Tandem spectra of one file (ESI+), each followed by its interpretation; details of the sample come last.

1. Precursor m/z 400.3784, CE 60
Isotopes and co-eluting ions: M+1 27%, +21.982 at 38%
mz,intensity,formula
382.367,96,
364.356,12,
284.295,65,
266.284,56,
116.107,93,C6H14NO+
109.102,18,C8H13+
102.092,6,C5H12NO+
97.102,11,C7H13+
95.086,45,C7H11+
93.070,6,C7H9+
83.086,23,C6H11+
81.071,63,C6H9+
79.055,14,C6H7+
74.061,16,C3H8NO+
71.086,24,C5H11+
70.066,52,C4H8N+
69.071,37,C5H9+
67.055,71,C5H7+
60.045,100,C2H6NO+
57.071,29,C4H9+
56.050,15,C3H6N+
55.055,60,C4H7+
Likely the lipid Cer 24:0;O2 (C24H49NO3, [M+H]+). Estimated probability 0.76. Observed at 11.6 min.

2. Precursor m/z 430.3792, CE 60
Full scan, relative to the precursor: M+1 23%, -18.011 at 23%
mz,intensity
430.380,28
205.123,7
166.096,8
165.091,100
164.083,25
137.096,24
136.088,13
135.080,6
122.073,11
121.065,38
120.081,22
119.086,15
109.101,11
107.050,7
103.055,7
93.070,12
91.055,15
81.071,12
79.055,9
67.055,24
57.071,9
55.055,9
By mass alone: 137.096 C9H13O+, 121.065 C8H9O+, 120.081 C8H10N+, 119.086 C9H11+, 109.101 C8H13+, 107.050 C7H7O+, 103.055 C8H7+, 93.070 C7H9+, 91.055 C7H7+, 81.071 C6H9+, 79.055 C6H7+. Commonly read as 120.081 (phenylalanine immonium), though other structures fit. Formula: undetermined. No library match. Observed at 11.7 min.

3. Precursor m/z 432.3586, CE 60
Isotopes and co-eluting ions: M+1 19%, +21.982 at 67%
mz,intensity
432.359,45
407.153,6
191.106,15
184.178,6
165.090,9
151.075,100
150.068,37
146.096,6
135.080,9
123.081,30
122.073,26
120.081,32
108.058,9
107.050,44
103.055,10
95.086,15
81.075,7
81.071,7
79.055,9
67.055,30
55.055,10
By mass alone: 123.081 C8H11O+, 120.081 C8H10N+, 107.050 C7H7O+, 103.055 C8H7+, 95.086 C7H11+, 81.071 C6H9+, 79.055 C6H7+, 67.055 C5H7+. Commonly read as 120.081 (phenylalanine immonium), though other structures fit. Formula: undetermined. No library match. Observed at 12.5 min.

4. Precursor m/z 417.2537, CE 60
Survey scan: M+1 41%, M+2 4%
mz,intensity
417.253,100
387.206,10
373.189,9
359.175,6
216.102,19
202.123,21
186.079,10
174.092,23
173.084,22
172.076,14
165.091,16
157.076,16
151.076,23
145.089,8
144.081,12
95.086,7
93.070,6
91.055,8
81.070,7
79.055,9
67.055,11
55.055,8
By mass alone: 95.086 C7H11+, 93.070 C7H9+, 91.055 C7H7+, 81.070 C6H9+, 79.055 C6H7+. Commonly read as 91.055 (benzyl or tropylium), though other structures fit. Formula: undetermined. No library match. Observed at 12.2 min.

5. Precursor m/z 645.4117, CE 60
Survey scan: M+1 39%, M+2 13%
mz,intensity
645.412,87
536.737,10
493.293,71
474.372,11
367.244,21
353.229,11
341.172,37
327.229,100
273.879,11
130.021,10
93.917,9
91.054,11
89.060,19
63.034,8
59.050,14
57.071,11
By mass alone: 91.054 C7H7+, 89.060 C4H9O2+, 59.050 C3H7O+. Commonly read as 89.060 (polyethylene glycol unit), though other structures fit. Formula: undetermined. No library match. Observed at 11.9 min.

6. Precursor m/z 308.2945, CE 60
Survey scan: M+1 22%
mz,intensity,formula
308.294,10,C20H38NO+ precursor
142.123,3,
128.107,3,
114.092,5,C6H12NO+
100.076,6,C5H10NO+
95.086,6,C7H11+
83.086,4,
81.071,9,C6H9+
79.055,3,
72.045,100,C3H6NO+
69.071,11,C5H9+
67.055,11,C5H7+
57.071,2,
55.055,20,C4H7+
A weak lead: FA 18:2 amide of dimethylamine, C20H37NO, [M+H]+. Estimated probability 0.65. Observed at 11.6 min.

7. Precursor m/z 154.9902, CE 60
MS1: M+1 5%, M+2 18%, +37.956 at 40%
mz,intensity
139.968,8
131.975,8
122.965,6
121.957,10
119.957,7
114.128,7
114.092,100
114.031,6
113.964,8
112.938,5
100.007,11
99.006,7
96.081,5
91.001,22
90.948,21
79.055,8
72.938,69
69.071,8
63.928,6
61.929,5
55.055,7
Reads as inorganic or metal-containing ion. Estimated probability 0.80. Observed at 12.1 min.

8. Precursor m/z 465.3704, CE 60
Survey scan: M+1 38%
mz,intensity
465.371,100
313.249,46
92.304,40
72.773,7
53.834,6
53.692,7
Ion formula probably C30H50NaO2+. This scan alone may not settle the call. Observed at 12.3 min.

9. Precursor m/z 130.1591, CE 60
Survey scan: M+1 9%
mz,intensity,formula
130.159,100,C8H20N+ precursor
113.964,2,
90.948,1,
87.005,2,
85.102,1,C6H13+
72.938,1,
57.071,5,C4H9+
Ion formula probably C8H20N+. Estimated probability 0.57. Observed at 11.8 min.

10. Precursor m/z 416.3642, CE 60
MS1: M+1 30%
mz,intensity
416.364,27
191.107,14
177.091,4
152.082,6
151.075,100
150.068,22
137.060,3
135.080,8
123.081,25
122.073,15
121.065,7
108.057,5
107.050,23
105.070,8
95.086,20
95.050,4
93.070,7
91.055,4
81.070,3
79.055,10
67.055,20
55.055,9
By mass alone: 152.082 C7H10N3O+, 123.081 C8H11O+, 121.065 C8H9O+, 107.050 C7H7O+, 105.070 C8H9+, 95.086 C7H11+, 93.070 C7H9+, 79.055 C6H7+. Formula: undetermined. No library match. Observed at 12.3 min.

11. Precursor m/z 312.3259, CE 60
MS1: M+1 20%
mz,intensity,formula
312.326,100,C20H42NO+ precursor
265.933,1,
256.263,26,
150.092,2,
116.107,4,C6H14NO+
108.045,1,
102.092,10,C5H12NO+
98.985,1,
95.086,1,
88.076,19,C4H10NO+
83.086,2,C6H11+
81.071,2,C6H9+
74.061,6,C3H8NO+
71.086,5,C5H11+
69.071,6,C5H9+
69.034,1,
67.055,2,C5H7+
60.045,2,C2H6NO+
57.071,34,C4H9+
57.034,2,C3H5O+
55.055,5,C4H7+
53.003,2,
Tentatively N-(4-methylpentyl)tetradecanamide, CCCCCCCCCCCCCC(=O)NCCCC(C)C or a related isomer (C20H41NO, [M+H]+). Likely class: Fatty Acyls. Estimated probability 0.52. Observed at 12.4 min.

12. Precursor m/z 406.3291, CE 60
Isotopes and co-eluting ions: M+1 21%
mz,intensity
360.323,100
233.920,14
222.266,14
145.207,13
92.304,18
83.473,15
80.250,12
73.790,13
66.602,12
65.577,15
Ion formula probably C23H45NNaO3+. Much of the strong signal is not assigned to this ion. Observed at 12.1 min.

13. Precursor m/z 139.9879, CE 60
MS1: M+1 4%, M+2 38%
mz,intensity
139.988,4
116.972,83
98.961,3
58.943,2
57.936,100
Reads as inorganic or metal-containing ion. Estimated probability 0.80. Observed at 12.5 min.

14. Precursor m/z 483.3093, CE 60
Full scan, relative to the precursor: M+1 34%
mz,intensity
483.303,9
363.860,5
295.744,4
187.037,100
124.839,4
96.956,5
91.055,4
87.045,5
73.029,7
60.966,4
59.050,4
By mass alone: 87.045 C4H7O2+, 73.029 C3H5O2+. Formula: undetermined. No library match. Observed at 11.6 min.

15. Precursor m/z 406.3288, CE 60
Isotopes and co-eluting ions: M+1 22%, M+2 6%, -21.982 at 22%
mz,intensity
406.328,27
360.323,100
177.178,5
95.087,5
Composition C23H45NNaO3+; not identified further. This scan alone may not settle the call. Observed at 11.9 min.

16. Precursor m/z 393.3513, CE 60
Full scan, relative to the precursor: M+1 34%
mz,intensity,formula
393.352,38,C29H45+ precursor
163.148,24,C12H19+
159.117,19,C12H15+
147.117,17,C11H15+
145.101,26,C11H13+
135.117,18,C10H15+
133.101,42,C10H13+
131.086,20,C10H11+
123.117,19,C9H15+
121.101,47,C9H13+
119.086,55,C9H11+
109.102,56,C8H13+
107.086,74,C8H11+
105.070,68,C8H9+
95.086,93,C7H11+
93.070,63,C7H9+
91.055,59,C7H7+
81.071,100,C6H9+
79.055,53,C6H7+
69.071,39,C5H9+
67.055,67,C5H7+
55.055,56,C4H7+
Ion formula probably C29H45+. Estimated probability 0.74. Observed at 11.6 min.

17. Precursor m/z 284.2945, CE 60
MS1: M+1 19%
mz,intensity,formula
284.295,100,C18H38NO+ precursor
130.123,2,C7H16NO+
116.107,5,C6H14NO+
102.092,3,C5H12NO+
100.076,4,C5H10NO+
87.068,1,
85.102,1,C6H13+
72.045,14,C3H6NO+
71.086,3,C5H11+
71.073,1,
69.071,1,C5H9+
67.055,1,C5H7+
57.071,14,C4H9+
55.055,2,C4H7+
Tentatively N,N-dimethylhexadecanamide, CCCCCCCCCCCCCCCC(=O)N(C)C or a related isomer (C18H37NO, [M+H]+). Likely class: Fatty Acyls. Estimated probability 0.63. Observed at 12.4 min.
Possible structures for C18H37NO [M+H]+ (probability): 63% N,N-dimethylhexadecanamide, CCCCCCCCCCCCCCCC(=O)N(C)C | 37% none of these

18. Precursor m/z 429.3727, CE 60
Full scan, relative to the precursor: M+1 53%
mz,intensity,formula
205.123,10,C13H17O2+
191.106,12,C12H15O2+
177.091,12,C11H13O2+
165.091,100,C10H13O2+
163.112,22,C11H15O+
149.096,22,C10H13O+
137.096,24,C9H13O+
121.101,10,C9H13+
121.065,9,C8H9O+
119.086,11,C9H11+
109.101,11,C8H13+
107.086,17,C8H11+
105.070,14,C8H9+
95.086,12,C7H11+
93.070,13,C7H9+
91.055,26,C7H7+
81.071,18,C6H9+
79.055,15,C6H7+
71.086,13,C5H11+
67.055,20,C5H7+
57.071,32,C4H9+
55.055,13,C4H7+
Composition C29H49O2+; not identified further. This scan alone may not settle the call. Estimated probability 0.95. Observed at 12.1 min.
Possible structures for C29H48O2 [M+H]+ (probability): 32% Cc1c(C)c2c(c(C)c1O)C=CC(C)(CCCC(C)CCCC(C)CCCC(C)C)O2 | 9% CC(=CCC1=C(C)C(=O)C(C)=C(C)C1=O)CCCC(C)CCCC(C)CCCC(C)C | 59% none of these

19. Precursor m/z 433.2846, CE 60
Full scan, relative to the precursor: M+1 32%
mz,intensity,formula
433.285,58,C28H37N2O2+ precursor
418.257,40,
416.258,15,
377.222,27,
375.206,43,
347.175,13,
333.160,16,C21H21N2O2+
231.149,46,
216.140,72,C14H18NO+
203.118,36,C12H15N2O+
202.123,19,C13H16NO+
188.107,100,C12H14NO+
188.094,39,
174.091,20,C11H12NO+
173.084,54,C11H11NO+•
172.076,25,C11H10NO+
160.099,16,C10H12N2+•
159.104,19,C11H13N+•
159.092,25,C10H11N2+
158.097,16,C11H12N+
145.089,19,C10H11N+•
144.081,24,C10H10N+
Likely CCOc1ccc2c(c1)C(C)=CC(C)(C)N2c1cc(OCC)cc2c1NC(C)(C)C=C2C (C28H36N2O2, [M+H]+). Estimated probability 0.73. Observed at 12.2 min.
Possible structures for C28H36N2O2 [M+H]+ (probability): 73% CCOc1ccc2c(c1)C(C)=CC(C)(C)N2c1cc(OCC)cc2c1NC(C)(C)C=C2C | 27% none of these

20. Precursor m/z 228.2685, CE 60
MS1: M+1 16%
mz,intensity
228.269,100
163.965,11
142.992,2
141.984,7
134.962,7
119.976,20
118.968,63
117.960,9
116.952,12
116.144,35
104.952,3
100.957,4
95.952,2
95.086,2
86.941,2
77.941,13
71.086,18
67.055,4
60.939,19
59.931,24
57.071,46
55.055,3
Ion formula probably C15H34N+. Observed at 12.2 min.

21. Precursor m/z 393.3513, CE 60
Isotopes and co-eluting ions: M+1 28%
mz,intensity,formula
393.351,32,C29H45+ precursor
161.133,20,C12H17+
159.117,18,C12H15+
147.117,27,C11H15+
145.101,20,C11H13+
135.117,25,C10H15+
133.101,53,C10H13+
131.086,20,C10H11+
123.117,25,C9H15+
121.101,38,C9H13+
119.086,58,C9H11+
109.102,55,C8H13+
107.086,60,C8H11+
105.070,61,C8H9+
95.086,100,C7H11+
93.070,55,C7H9+
91.055,49,C7H7+
81.071,91,C6H9+
79.055,51,C6H7+
69.071,30,C5H9+
67.055,84,C5H7+
55.055,46,C4H7+
Ion formula probably C29H45+. Estimated probability 0.74. Observed at 12.2 min.

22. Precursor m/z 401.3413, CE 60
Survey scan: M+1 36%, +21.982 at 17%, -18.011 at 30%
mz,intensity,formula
383.330,100,
365.319,32,
145.101,16,C11H13+
133.100,22,
131.085,15,C10H11+
129.070,13,C10H9+
121.101,12,C9H13+
119.086,19,C9H11+
109.102,14,C8H13+
107.086,42,C8H11+
106.066,12,
105.070,63,C8H9+
95.086,77,C7H11+
95.050,12,C6H7O+
93.070,64,C7H9+
91.055,69,C7H7+
81.071,71,C6H9+
79.055,50,C6H7+
69.071,37,C5H9+
67.055,76,C5H7+
57.071,18,C4H9+
55.055,48,C4H7+
Composition C27H45O2+; not identified further. Estimated probability 1.00. Observed at 12.3 min.
Possible structures for C27H44O2 [M+H]+ (probability): 20% alfacalcidol, C=C1C(=CC=C2CCCC3(C)C2CCC3C(C)CCCC(C)C)CC(O)CC1O | 9% Calcidiol, C=C1CCC(O)CC1=CC=C1CCCC2(C)C1CCC2C(C)CCCC(C)(C)O | 6% C=C1C(=CC=C2CCCC3(C)C2CCC3C(C)CCCC(C)(C)O)CCCC1O | 6% C=C1CC(O)C(O)CC1=CC=C1CCCC2(C)C1CCC2C(C)CCCC(C)C | 59% none of these

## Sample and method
Organism or sample type: Rattus norvegicus
Acquired on: Thermo Q Exactive Orbitrap
Treatment: Rhododendron molle extract
Material: feces
Time: 2 weeks
Dose: 0.315 g/kg body weight
Health: CCl4-induced liver fibrosis
Sample metadata: sample source: RM
Project: Bashaga Mongolian medicine anti-liver based on ' intestinal flora-tryptophan metabolism-liver axis ' Study on the mechanism of fiber action
